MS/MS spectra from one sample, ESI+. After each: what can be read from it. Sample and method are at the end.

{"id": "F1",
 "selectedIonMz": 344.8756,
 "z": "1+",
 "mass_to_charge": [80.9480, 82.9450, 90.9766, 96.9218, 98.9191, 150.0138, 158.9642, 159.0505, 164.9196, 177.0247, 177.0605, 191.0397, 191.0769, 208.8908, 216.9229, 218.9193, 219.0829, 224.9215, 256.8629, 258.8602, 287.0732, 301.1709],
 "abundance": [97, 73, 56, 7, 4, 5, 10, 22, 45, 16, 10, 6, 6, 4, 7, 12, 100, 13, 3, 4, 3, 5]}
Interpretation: Likely inorganic or metal-containing ion. Confidence 0.80. Retention 0.6 min.

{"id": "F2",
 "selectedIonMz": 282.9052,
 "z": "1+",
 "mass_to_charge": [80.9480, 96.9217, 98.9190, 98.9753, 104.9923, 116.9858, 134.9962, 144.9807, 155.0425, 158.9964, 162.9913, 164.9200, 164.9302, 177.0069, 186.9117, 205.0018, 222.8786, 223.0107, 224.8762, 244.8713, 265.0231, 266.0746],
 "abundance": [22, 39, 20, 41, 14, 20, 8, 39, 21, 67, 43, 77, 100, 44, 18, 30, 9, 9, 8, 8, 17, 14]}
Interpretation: Likely inorganic or metal-containing ion. A better scan would help confirm this. Confidence 0.78. Retention 0.6 min.

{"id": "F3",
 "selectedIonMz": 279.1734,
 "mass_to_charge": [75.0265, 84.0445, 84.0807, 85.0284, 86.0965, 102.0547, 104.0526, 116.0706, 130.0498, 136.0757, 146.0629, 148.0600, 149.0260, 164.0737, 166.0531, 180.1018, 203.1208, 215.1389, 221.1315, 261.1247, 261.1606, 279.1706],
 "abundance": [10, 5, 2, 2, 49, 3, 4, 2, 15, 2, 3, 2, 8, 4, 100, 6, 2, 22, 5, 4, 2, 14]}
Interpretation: Tentative composition C12H27N2O3S+. A better scan would help confirm this. Confidence 0.75. Retention 0.6 min.
Assigned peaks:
75.0265 C3H7S+
84.0445 C4H6NO+
86.0965 C5H12N+
104.0526 C4H10NS+
130.0498 C5H8NO3+
164.0737 C6H14NO2S+
166.0531 C5H12NO3S+
215.1389 C10H19N2O3+
221.1315 C9H21N2O2S+
279.1706 C12H27N2O3S+ precursor

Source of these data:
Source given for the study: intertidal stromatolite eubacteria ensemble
Mass spectrometer: Q Exactive
Material: pool water (dissolved organic matter)
Site: S8
Method: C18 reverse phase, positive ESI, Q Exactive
Setting: stromatolite barrage pool
Project: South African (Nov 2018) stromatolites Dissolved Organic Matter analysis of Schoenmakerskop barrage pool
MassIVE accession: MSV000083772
